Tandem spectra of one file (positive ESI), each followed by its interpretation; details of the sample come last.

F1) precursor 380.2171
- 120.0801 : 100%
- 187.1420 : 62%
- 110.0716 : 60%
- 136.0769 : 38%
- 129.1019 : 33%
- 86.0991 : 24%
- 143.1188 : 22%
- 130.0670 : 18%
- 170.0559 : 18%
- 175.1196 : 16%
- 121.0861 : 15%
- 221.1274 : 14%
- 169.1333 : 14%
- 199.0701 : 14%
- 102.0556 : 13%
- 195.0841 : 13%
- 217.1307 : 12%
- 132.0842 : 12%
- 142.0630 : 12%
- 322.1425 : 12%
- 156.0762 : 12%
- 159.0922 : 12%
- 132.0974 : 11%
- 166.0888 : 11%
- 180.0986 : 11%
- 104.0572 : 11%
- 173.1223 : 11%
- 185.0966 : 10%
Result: Ion formula probably C19H30N3O5+. RT 216 s.
Ranked candidates for C19H29N3O5 [M+H]+: 0.15 Thr-Leu-Phe, CC(C)CC(NC(=O)C(N)C(C)O)C(=O)NC(Cc1ccccc1)C(=O)O; 0.07 Leu-Thr-Phe, CC(C)CC(N)C(=O)NC(C(=O)NC(Cc1ccccc1)C(=O)O)C(C)O; 0.03 Leu-Phe-Thr, CC(C)CC(N)C(=O)NC(Cc1ccccc1)C(=O)NC(C(=O)O)C(C)O; 0.75 other
Assigned peaks: m/z 221.1274 C12H17N2O2+; m/z 185.0966 C13H13O+; m/z 170.0559 C6H8N3O3+; m/z 169.1333 C9H17N2O+; m/z 159.0922 C10H11N2+; m/z 156.0762 C6H10N3O2+; m/z 129.1019 C6H13N2O+; m/z 120.0801 C8H10N+; m/z 110.0716 C5H8N3+; m/z 102.0556 C4H8NO2+

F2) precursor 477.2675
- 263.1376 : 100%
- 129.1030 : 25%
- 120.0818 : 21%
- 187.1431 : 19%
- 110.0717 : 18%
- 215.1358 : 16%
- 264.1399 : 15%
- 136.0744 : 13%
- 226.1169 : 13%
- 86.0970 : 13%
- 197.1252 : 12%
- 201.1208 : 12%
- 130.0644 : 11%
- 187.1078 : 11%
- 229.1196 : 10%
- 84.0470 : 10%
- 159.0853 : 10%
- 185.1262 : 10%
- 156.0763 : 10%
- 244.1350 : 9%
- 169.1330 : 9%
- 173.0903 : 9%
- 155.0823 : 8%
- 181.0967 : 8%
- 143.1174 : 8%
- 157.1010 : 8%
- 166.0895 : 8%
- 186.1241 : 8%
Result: Ion formula probably C24H37N4O6+. This scan alone may not settle the call. RT 213 s.

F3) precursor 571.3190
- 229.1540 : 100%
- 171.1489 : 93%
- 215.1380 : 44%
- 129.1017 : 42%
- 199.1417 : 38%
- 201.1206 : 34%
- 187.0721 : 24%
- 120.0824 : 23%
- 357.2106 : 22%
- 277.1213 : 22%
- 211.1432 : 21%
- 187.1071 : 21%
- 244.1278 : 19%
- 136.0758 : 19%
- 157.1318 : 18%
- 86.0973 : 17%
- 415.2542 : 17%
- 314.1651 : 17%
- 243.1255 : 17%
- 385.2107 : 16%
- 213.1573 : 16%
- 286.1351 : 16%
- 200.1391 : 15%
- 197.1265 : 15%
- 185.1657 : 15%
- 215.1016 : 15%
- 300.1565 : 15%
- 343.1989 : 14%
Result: Fragments with one fitting formula: 171.1489 C9H19N2O+, 136.0758 C8H10NO+. Commonly read as 136.0758 (tyrosine immonium), though other structures fit. RT 213 s.

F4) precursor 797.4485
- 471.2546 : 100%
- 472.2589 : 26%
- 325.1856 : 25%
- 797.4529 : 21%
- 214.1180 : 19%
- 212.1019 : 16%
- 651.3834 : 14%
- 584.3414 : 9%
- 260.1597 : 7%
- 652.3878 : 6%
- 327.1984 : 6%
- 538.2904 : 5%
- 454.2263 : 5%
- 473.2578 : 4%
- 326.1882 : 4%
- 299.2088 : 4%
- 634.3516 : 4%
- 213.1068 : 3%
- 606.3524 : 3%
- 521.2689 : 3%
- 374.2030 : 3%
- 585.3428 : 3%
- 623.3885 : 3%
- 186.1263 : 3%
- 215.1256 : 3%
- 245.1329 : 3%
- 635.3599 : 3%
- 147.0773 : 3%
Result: C35H61N10O11+; most likely C35H60N10O11 as [M+H]+. No structure assigned. RT 214 s.
Assigned peaks: m/z 797.4529 C35H61N10O11+ (precursor); m/z 260.1597 C11H22N3O4+; m/z 214.1180 C9H16N3O3+; m/z 212.1019 C9H14N3O3+

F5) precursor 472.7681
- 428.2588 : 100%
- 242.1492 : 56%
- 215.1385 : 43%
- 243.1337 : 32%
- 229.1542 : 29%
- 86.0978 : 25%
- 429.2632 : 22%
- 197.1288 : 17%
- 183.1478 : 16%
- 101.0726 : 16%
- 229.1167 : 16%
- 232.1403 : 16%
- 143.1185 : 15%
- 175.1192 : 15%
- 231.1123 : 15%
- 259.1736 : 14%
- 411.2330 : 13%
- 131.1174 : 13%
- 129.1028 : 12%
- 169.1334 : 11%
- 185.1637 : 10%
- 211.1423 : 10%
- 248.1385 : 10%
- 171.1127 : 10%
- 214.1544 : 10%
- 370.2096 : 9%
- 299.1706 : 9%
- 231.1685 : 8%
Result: Fragments with one fitting formula: 171.1127 C8H15N2O2+, 169.1334 C9H17N2O+, 131.1174 C6H15N2O+. RT 216 s.

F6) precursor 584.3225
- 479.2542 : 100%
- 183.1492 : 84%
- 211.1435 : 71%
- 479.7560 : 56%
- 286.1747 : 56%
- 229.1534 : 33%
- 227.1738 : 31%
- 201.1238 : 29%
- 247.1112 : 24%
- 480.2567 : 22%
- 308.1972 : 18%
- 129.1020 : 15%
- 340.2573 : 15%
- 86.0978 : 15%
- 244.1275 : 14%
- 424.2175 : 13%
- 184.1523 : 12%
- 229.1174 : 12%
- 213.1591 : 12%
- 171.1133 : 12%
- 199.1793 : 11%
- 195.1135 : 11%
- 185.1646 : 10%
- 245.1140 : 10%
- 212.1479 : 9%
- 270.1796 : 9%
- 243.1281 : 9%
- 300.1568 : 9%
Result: Fragments with one fitting formula: 129.1020 C6H13N2O+. RT 218 s.

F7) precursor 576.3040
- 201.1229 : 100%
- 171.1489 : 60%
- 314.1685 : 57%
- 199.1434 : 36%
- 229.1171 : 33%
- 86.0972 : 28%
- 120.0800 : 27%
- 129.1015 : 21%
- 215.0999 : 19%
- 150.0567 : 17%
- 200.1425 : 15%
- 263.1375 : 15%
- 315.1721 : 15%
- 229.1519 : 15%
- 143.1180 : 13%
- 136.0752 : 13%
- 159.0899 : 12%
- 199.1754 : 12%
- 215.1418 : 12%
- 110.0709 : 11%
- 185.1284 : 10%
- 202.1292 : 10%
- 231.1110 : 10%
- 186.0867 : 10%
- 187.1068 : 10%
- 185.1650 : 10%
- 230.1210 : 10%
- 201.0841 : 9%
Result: C25H46N5O8S+; most likely C25H45N5O8S as [M+H]+. No structure assigned. Likely class: Carboxylic acids and derivatives. This scan alone may not settle the call. RT 219 s.
Ranked candidates for C25H45N5O8S [M+H]+: 0.08 CSCCC(NC(=O)C(CC(C)C)NC(=O)C(CC(=O)O)NC(=O)C(NC(=O)C(N)C(C)C)C(C)C)C(=O)O (in silico); 0.05 CCC(C)C(NC(=O)C(CC(=O)O)NC(=O)C(NC(=O)C(N)C(C)C)C(C)C)C(=O)NC(CCSC)C(=O)O (in silico); 0.87 other
Assigned peaks: m/z 314.1685 C18H24N3S+; m/z 263.1375 C12H17N5O2+•; m/z 231.1110 C11H13N5O+•; m/z 229.1171 C10H17N2O4+; m/z 215.1418 C13H17N3+•; m/z 201.1229 C9H17N2O3+; m/z 200.1425 C14H18N+; m/z 199.1434 C10H19N2O2+; m/z 187.1068 C8H15N2O3+; m/z 186.0867 C7H12N3O3+; m/z 185.1650 C10H21N2O+; m/z 185.1284 C9H17N2O2+; m/z 171.1489 C9H19N2O+; m/z 143.1180 C7H15N2O+; m/z 136.0752 C8H10NO+; m/z 129.1015 C6H13N2O+; m/z 120.0800 C8H10N+; m/z 110.0709 C5H8N3+; m/z 86.0972 C5H12N+

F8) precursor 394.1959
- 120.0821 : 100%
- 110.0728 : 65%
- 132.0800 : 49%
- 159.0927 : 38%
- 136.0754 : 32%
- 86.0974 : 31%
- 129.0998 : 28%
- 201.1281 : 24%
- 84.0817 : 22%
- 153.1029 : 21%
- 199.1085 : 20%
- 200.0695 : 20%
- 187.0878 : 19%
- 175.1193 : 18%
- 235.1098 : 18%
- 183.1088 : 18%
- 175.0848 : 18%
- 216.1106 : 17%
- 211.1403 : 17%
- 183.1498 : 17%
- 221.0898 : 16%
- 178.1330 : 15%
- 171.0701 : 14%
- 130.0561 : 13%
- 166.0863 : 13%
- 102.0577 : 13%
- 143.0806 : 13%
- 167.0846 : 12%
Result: C19H28N3O6+; most likely C19H27N3O6 as [M+H]+. No structure assigned. This scan alone may not settle the call. RT 209 s.
Ranked candidates for C19H27N3O6 [M+H]+: 0.14 Asp-Leu-Phe, CC(C)CC(NC(=O)C(N)CC(=O)O)C(=O)NC(Cc1ccccc1)C(=O)O; 0.08 Asp-Ile-Phe, CCC(C)C(NC(=O)C(N)CC(=O)O)C(=O)NC(Cc1ccccc1)C(=O)O; 0.08 Leu-Asp-Phe, CC(C)CC(N)C(=O)NC(CC(=O)O)C(=O)NC(Cc1ccccc1)C(=O)O; 0.04 Glu-Val-Phe, CC(C)C(NC(=O)C(N)CCC(=O)O)C(=O)NC(Cc1ccccc1)C(=O)O; 0.66 other
Assigned peaks: m/z 201.1281 C14H17O+; m/z 200.0695 C12H10NO2+; m/z 199.1085 C9H15N2O3+; m/z 183.1498 C10H19N2O+; m/z 178.1330 C10H16N3+; m/z 167.0846 C13H11+; m/z 166.0863 C9H12NO2+; m/z 153.1029 C8H13N2O+; m/z 143.0806 C6H11N2O2+; m/z 136.0754 C8H10NO+; m/z 132.0800 C9H10N+

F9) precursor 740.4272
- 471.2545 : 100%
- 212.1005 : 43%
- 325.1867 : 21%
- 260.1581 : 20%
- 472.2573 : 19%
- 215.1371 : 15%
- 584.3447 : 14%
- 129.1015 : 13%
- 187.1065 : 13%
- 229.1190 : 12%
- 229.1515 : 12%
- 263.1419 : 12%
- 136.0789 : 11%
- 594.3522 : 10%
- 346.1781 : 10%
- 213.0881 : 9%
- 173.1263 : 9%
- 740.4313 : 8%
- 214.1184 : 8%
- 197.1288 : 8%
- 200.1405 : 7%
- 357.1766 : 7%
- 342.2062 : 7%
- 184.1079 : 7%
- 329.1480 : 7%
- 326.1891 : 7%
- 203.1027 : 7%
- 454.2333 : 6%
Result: C33H58N9O10+; most likely C33H57N9O10 as [M+H]+. No structure assigned. This scan alone may not settle the call. RT 218 s.
Assigned peaks: m/z 740.4313 C33H58N9O10+ (precursor); m/z 584.3447 C31H46N5O6+; m/z 471.2545 C20H35N6O7+; m/z 342.2062 C21H28NO3+; m/z 263.1419 C19H19O+; m/z 214.1184 C9H16N3O3+; m/z 213.0881 C10H9N6+; m/z 203.1027 C8H15N2O4+; m/z 197.1288 C10H17N2O2+; m/z 184.1079 C8H14N3O2+; m/z 129.1015 C6H13N2O+

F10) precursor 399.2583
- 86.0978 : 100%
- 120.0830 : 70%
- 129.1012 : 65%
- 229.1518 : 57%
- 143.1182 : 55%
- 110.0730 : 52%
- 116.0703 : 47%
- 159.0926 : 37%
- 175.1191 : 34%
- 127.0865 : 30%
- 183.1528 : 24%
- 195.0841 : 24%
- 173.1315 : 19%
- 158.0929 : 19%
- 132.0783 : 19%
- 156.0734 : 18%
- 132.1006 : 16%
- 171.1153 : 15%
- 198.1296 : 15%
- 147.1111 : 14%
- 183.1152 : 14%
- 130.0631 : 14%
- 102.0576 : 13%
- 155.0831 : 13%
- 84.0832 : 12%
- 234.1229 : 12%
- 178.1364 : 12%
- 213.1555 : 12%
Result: Ion formula probably C19H35N4O5+. RT 210 s.

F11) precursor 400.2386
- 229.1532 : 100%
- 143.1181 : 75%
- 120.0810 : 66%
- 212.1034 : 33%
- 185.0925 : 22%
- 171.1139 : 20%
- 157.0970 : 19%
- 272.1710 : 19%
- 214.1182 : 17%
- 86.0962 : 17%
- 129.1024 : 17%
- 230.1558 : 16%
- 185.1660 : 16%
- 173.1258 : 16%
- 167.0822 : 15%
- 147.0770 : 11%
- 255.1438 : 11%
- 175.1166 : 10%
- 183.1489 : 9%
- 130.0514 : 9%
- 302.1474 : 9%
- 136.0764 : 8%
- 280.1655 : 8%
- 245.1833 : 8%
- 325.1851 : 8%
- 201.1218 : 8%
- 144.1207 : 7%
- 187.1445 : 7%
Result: Fragments with one fitting formula: 157.0970 C7H13N2O2+, 143.1181 C7H15N2O+, 129.1024 C6H13N2O+, 120.0810 C8H10N+, 86.0962 C5H12N+. Commonly read as 120.0810 (phenylalanine immonium), 86.0962 (leucine or isoleucine immonium), though other structures fit. RT 214 s.

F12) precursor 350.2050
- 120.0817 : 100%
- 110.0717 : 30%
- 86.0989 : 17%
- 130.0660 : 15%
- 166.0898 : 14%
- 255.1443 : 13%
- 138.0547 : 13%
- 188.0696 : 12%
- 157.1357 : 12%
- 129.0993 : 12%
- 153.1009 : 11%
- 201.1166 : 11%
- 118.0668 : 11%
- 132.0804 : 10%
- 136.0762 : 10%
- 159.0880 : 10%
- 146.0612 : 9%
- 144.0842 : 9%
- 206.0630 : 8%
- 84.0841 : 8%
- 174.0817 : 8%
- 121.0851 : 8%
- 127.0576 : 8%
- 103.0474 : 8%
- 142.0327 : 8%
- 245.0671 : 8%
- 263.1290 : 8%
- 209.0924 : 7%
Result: Composition C18H28N3O4+; not identified further. This scan alone may not settle the call. RT 220 s.

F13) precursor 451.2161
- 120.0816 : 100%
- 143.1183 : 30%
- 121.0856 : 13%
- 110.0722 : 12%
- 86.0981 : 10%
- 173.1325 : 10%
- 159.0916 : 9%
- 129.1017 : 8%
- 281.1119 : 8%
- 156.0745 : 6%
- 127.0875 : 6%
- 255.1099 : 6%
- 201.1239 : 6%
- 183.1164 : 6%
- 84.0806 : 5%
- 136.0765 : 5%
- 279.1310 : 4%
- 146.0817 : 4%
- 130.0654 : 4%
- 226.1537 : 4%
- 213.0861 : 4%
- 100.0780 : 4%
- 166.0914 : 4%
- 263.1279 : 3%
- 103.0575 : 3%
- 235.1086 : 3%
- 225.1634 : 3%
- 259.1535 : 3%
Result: C21H31N4O7+; most likely C21H30N4O7 as [M+H]+. No structure assigned. RT 216 s.
Assigned peaks: m/z 281.1119 C13H17N2O5+; m/z 201.1239 C9H17N2O3+; m/z 183.1164 C14H15+; m/z 173.1325 C13H17+; m/z 159.0916 C10H11N2+; m/z 146.0817 C6H12NO3+; m/z 143.1183 C7H15N2O+; m/z 136.0765 C8H10NO+; m/z 130.0654 C9H8N+; m/z 129.1017 C6H13N2O+; m/z 120.0816 C8H10N+; m/z 84.0806 C5H10N+

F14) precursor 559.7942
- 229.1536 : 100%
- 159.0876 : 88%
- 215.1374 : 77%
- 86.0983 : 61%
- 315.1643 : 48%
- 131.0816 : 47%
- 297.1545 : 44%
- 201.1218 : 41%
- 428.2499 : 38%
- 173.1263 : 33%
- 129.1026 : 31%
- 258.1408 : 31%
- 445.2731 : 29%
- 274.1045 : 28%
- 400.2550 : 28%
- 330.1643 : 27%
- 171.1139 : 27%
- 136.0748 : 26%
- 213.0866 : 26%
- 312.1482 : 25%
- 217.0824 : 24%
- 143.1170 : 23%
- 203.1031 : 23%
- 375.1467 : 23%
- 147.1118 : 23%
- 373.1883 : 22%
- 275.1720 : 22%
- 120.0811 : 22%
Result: Fragments with one fitting formula: 131.0816 C5H11N2O2+, 129.1026 C6H13N2O+, 120.0811 C8H10N+. Commonly read as 120.0811 (phenylalanine immonium), though other structures fit. RT 220 s.

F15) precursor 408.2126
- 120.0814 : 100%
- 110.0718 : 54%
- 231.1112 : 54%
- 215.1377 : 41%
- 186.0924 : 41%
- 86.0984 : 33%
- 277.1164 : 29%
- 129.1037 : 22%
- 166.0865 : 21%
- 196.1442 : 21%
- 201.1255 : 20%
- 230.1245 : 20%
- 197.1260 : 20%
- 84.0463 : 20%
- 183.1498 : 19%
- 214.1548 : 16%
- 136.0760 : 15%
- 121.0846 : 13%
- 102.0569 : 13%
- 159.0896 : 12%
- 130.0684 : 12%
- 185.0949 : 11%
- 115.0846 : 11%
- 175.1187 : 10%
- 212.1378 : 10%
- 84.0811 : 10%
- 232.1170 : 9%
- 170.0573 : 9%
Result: Composition C20H30N3O6+; not identified further. This scan alone may not settle the call. RT 212 s.

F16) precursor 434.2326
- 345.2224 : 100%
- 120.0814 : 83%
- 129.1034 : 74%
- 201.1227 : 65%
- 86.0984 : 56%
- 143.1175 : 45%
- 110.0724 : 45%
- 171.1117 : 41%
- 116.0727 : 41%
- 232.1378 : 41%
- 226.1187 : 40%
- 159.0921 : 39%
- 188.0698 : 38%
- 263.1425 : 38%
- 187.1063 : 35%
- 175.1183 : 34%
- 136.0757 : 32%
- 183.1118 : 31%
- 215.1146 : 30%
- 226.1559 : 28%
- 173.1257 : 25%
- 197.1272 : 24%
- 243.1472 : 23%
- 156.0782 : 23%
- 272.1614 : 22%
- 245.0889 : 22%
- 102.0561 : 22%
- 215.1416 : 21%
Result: Fragments with one fitting formula: 159.0921 C10H11N2+, 143.1175 C7H15N2O+, 136.0757 C8H10NO+. Commonly read as 159.0921 (tryptophan immonium), 136.0757 (tyrosine immonium), though other structures fit. RT 219 s.

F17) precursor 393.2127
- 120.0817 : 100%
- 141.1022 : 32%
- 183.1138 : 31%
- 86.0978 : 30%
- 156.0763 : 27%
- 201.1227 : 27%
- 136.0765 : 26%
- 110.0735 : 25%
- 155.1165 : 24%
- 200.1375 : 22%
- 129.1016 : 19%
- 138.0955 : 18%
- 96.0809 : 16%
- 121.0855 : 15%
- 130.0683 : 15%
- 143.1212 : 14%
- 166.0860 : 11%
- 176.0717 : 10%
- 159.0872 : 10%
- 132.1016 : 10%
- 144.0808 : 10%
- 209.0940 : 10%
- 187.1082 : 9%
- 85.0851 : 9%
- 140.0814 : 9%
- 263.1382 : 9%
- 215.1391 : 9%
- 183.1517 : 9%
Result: Ion formula probably C19H29N4O5+. This scan alone may not settle the call. RT 218 s.

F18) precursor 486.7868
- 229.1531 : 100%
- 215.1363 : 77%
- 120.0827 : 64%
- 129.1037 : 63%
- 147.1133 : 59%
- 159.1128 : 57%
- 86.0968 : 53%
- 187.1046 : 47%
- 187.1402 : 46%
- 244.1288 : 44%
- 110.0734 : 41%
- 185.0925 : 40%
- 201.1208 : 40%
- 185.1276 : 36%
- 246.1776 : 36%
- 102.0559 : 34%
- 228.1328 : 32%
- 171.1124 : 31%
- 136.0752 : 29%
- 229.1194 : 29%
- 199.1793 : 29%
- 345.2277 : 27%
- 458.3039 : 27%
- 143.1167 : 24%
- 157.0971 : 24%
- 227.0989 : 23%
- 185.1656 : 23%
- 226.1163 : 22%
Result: Fragments with one fitting formula: 171.1124 C8H15N2O2+, 159.1128 C7H15N2O2+, 157.0971 C7H13N2O2+, 136.0752 C8H10NO+, 86.0968 C5H12N+. Commonly read as 136.0752 (tyrosine immonium), 86.0968 (leucine or isoleucine immonium), though other structures fit. RT 218 s.

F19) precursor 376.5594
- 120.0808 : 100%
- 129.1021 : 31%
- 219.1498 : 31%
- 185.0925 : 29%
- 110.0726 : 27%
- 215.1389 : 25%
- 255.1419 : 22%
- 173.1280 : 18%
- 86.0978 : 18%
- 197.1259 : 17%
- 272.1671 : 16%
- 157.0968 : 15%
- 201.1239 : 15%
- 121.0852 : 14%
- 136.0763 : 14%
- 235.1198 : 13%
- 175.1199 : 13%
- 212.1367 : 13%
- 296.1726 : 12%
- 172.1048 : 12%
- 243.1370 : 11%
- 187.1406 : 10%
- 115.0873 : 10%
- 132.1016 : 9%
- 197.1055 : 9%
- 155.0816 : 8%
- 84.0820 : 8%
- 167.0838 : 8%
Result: Fragments with one fitting formula: 173.1280 C8H17N2O2+, 157.0968 C7H13N2O2+, 155.0816 C7H11N2O2+, 132.1016 C6H14NO2+, 129.1021 C6H13N2O+, 120.0808 C8H10N+. Commonly read as 120.0808 (phenylalanine immonium), though other structures fit. RT 210 s.

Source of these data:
Sample origin: Mus musculus
Acquired on: maXis 4G
Study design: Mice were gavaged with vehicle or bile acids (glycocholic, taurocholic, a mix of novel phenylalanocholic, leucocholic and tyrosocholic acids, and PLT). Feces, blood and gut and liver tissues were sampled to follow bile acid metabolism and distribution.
Sample metadata: material: duodenum; treatment: glycocholic acid gavage; extract: methanol-water (7:3)
Project: Bile acids gavage experiment
